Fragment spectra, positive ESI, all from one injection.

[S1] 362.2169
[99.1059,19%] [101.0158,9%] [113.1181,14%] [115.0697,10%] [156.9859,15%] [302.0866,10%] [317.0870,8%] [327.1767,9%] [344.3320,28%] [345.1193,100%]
Ion formula C17H32NO7+; adduct and structure open. This scan alone may not settle the call. Much of the strong signal is not assigned to this ion. RT 3.2 min.

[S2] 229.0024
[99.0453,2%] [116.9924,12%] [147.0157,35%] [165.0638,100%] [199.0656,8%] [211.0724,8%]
Ion formula probably C5H11O6P2+. This ion alone may not settle the call. Much of the strong signal is not assigned to this ion. RT 2.5 min.

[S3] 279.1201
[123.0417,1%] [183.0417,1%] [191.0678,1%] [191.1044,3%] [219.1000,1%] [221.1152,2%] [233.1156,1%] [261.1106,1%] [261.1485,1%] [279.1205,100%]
Ion formula probably C13H20NaO5+. (p = 0.76). RT 2.8 min.
Peaks: 123.0417 C5H8NaO2+ | 191.0678 C9H12NaO3+ (C4H8O2 lost) | 191.1044 C10H16NaO2+ (C3H4O3 lost) | 219.1000 C11H16NaO3+ (C2H4O2 lost) | 221.1152 C11H18NaO3+ (C2H2O2 lost) | 233.1156 C12H18NaO3+ (CH2O2 lost) | 261.1106 C13H18NaO4+ (H2O lost) | 279.1205 C13H20NaO5+ precursor

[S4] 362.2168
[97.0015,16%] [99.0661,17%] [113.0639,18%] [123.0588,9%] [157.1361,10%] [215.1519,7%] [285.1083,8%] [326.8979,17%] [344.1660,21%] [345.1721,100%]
Ion formula C17H32NO7+; adduct and structure open. This scan alone may not settle the call. Much of the strong signal is not assigned to this ion. RT 2.0 min.

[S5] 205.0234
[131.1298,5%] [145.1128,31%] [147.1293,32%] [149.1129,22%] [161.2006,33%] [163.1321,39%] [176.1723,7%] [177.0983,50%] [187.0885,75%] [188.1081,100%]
Unknown. RT 2.6 min.

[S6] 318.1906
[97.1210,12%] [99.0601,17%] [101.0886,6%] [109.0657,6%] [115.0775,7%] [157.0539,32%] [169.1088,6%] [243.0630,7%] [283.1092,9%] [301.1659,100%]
Ion formula C15H28NO6+; adduct and structure open. This scan alone may not settle the call. RT 2.3 min.

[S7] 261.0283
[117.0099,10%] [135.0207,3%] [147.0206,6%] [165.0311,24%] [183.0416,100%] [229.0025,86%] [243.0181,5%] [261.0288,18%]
Reads as calcium adduct ion (CaC8H13O7+). (p = 0.67). RT 2.3 min.

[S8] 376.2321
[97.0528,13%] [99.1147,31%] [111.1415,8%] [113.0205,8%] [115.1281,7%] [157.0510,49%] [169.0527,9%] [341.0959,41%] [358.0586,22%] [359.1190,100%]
Ion formula C18H34NO7+; adduct and structure open. This scan alone may not settle the call. Much of the strong signal is not assigned to this ion. RT 3.3 min.

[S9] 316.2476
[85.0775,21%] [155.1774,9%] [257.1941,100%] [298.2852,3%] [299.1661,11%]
Ion formula probably C17H34NO4+. Much of the strong signal is not assigned to this ion. RT 3.4 min.

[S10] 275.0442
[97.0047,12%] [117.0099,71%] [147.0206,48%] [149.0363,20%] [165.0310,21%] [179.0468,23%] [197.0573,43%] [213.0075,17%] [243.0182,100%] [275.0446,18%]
Reads as calcium adduct ion (CaC10H14NO4Na+). (p = 0.61). RT 2.5 min.

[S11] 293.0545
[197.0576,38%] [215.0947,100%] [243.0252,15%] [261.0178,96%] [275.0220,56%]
Reads as inorganic or metal-containing ion. This scan alone may not settle the call. (p = 0.78). RT 2.3 min.

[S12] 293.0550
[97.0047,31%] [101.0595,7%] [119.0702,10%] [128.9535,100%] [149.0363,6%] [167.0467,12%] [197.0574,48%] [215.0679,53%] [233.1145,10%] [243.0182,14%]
Reads as inorganic or metal-containing ion. This scan alone may not settle the call. (p = 0.78). RT 2.7 min.

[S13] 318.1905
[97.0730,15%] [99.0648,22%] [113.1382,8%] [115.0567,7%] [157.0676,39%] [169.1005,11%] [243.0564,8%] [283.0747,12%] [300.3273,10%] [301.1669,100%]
Ion formula C15H28NO6+; adduct and structure open. This scan alone may not settle the call. RT 1.6 min.

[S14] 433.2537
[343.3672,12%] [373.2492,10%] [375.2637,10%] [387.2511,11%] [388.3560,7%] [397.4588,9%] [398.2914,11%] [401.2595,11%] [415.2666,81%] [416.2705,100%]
Ion formula probably C20H37N2O8+. This ion alone may not settle the call. Much of the strong signal is not assigned to this ion. RT 2.3 min.

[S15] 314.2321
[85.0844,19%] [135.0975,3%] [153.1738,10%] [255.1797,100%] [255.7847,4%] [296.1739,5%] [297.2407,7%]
Ion formula probably C17H32NO4+. This scan alone may not settle the call. RT 3.1 min.

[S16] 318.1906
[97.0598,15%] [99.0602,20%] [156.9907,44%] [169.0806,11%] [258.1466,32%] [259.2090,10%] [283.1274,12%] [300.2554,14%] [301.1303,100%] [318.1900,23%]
Ion formula C15H28NO6+; adduct and structure open. This scan alone may not settle the call. RT 3.4 min.

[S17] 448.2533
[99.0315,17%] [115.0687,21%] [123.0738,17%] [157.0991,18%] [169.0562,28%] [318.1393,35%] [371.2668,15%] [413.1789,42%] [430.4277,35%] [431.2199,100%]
Ion formula probably C21H38NO9+. This scan alone may not settle the call. Much of the strong signal is not assigned to this ion. RT 3.5 min.

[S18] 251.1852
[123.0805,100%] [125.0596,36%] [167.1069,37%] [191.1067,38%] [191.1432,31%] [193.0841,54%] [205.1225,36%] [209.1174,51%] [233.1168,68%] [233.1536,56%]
Ion formula probably C12H27O5+. This spectrum alone may not be enough to confirm it. RT 3.0 min.

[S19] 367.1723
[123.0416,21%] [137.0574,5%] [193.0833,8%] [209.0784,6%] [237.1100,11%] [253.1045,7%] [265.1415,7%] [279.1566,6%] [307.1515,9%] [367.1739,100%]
C17H28NaO7+; most likely C17H28O7 as [M+Na]+. No structure assigned. (p = 0.83). RT 2.9 min.
Peaks: 123.0416 C5H8NaO2+ | 137.0574 C6H10NaO2+ | 193.0833 C9H14NaO3+ | 209.0784 C9H14NaO4+ | 237.1100 C11H18NaO4+ | 253.1045 C11H18NaO5+ | 265.1415 C13H22NaO4+ | 279.1566 C14H24NaO4+ (C3H4O3 lost) | 307.1515 C15H24NaO5+ (C2H4O2 lost) | 367.1739 C17H28NaO7+ precursor

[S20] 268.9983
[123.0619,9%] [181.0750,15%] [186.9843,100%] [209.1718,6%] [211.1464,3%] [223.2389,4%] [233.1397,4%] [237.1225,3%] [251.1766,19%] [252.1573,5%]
Ion formula probably C10H7Cl2N4O+. This scan alone may not settle the call. RT 2.8 min.

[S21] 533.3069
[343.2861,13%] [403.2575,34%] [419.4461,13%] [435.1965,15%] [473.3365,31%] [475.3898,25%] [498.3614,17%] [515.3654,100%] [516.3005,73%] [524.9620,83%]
Ion formula probably C25H45N2O10+. This ion alone may not settle the call. RT 3.5 min.

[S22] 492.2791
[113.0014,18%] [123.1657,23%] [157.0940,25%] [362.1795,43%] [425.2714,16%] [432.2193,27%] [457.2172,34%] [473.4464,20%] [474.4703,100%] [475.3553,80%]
Ion formula C23H42NO10+; adduct and structure open. This scan alone may not settle the call. RT 2.0 min.

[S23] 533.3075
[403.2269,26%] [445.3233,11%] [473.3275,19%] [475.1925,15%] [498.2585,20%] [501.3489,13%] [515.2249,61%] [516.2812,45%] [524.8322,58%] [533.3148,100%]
Neutral losses: NH3 to 516.2812. RT 2.3 min.

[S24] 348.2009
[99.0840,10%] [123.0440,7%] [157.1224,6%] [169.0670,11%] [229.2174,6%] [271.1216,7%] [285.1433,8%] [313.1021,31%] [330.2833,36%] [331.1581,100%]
Ion formula probably C16H30NO7+. This scan alone may not settle the call. Much of the strong signal is not assigned to this ion. RT 2.1 min.

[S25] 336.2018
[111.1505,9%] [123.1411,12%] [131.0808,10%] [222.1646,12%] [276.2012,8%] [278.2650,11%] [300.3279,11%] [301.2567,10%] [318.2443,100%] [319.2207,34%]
Ion formula probably C15H30NO7+. This ion alone may not settle the call. Much of the strong signal is not assigned to this ion. RT 1.7 min.

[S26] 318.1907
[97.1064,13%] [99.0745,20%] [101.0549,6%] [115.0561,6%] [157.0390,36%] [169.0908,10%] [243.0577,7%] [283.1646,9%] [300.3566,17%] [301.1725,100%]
Ion formula C15H28NO6+; adduct and structure open. This scan alone may not settle the call. Much of the strong signal is not assigned to this ion. RT 2.9 min.

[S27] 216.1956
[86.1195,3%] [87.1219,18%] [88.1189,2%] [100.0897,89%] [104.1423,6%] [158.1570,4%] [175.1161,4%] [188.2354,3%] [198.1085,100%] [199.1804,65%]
Ion formula probably C12H26NO2+. RT 3.3 min.

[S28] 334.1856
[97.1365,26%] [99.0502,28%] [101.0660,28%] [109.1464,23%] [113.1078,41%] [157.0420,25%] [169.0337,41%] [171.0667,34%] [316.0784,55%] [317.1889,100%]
Ion formula C15H28NO7+; adduct and structure open. This scan alone may not settle the call. Much of the strong signal is not assigned to this ion. RT 3.2 min.

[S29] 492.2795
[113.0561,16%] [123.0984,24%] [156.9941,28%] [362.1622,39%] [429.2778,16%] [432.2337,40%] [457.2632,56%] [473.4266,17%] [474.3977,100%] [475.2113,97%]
Ion formula C23H42NO10+; adduct and structure open. This scan alone may not settle the call. Much of the strong signal is not assigned to this ion. RT 1.5 min.

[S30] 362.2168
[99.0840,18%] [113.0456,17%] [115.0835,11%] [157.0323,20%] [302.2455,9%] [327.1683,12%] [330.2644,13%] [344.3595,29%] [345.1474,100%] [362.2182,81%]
Ion formula C17H32NO7+; adduct and structure open. This scan alone may not settle the call. RT 2.6 min.

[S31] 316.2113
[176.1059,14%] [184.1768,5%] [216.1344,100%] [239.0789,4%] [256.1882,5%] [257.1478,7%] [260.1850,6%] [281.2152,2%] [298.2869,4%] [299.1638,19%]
Ion formula probably C16H30NO5+. This scan alone may not settle the call. RT 3.1 min.

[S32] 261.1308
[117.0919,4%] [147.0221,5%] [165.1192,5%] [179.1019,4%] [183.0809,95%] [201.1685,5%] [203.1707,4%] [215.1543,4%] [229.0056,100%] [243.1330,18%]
Ion formula probably C10H22NaO6+. This ion alone may not settle the call. Much of the strong signal is not assigned to this ion. RT 2.8 min.

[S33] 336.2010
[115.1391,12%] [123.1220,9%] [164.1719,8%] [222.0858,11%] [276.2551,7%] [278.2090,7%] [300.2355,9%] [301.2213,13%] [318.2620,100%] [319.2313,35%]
Ion formula probably C15H30NO7+. This scan alone may not settle the call. RT 3.5 min.

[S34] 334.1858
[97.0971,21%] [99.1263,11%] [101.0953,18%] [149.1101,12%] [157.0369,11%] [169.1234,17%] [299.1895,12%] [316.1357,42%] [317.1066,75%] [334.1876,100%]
Ion formula C15H28NO7+; adduct and structure open. This scan alone may not settle the call. RT 2.9 min.

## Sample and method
Organism or sample type: Homo sapiens
Mass spectrometer: LTQ Velos ETD
Method: LC-MS/MS lipidomics positive mode
Clinical group: reference population, no known metabolic disease
Material: blood plasma
Study: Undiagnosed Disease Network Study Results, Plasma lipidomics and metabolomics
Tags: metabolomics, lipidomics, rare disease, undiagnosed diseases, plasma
